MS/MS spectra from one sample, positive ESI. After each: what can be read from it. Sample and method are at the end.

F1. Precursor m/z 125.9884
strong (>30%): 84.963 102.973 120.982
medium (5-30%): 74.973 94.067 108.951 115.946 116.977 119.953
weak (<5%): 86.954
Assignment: Likely iron adduct ion: FeC3H6N2+. Estimated probability 0.96. Retention 836 s.

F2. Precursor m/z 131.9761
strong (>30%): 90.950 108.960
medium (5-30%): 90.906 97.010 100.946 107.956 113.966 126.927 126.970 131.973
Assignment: Reads as inorganic or metal-containing ion. Estimated probability 0.80. Retention 837 s.

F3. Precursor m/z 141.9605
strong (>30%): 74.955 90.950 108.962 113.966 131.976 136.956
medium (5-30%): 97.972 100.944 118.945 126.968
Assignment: Reads as inorganic or metal-containing ion. Estimated probability 0.80. Retention 837 s.

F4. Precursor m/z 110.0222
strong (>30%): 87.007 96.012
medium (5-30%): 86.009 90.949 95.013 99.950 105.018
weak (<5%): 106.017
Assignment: No confident match or formula. Retention 837 s.

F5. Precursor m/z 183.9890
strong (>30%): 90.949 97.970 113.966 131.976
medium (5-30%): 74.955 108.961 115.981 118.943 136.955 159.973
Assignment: Reads as inorganic or metal-containing ion. Estimated probability 0.80. Retention 837 s.

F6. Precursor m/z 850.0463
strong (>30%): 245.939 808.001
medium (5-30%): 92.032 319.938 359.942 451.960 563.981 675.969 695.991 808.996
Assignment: Mass differences fit C3H6 to 808.001. Retention 837 s.

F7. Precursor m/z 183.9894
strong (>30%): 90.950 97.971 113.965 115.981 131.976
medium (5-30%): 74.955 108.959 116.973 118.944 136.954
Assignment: Reads as inorganic or metal-containing ion. Estimated probability 0.80. Retention 838 s.

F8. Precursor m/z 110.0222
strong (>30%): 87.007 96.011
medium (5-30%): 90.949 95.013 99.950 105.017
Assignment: Unknown. Retention 839 s.

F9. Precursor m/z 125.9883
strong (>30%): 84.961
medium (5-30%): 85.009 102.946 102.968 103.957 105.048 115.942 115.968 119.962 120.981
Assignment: Likely iron adduct ion: FeC3H6N2+. A better scan would help confirm this. Estimated probability 0.94. Retention 841 s.

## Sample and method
The study covers: Mus musculus, Trypanosoma cruzi
MS platform: maXis
Study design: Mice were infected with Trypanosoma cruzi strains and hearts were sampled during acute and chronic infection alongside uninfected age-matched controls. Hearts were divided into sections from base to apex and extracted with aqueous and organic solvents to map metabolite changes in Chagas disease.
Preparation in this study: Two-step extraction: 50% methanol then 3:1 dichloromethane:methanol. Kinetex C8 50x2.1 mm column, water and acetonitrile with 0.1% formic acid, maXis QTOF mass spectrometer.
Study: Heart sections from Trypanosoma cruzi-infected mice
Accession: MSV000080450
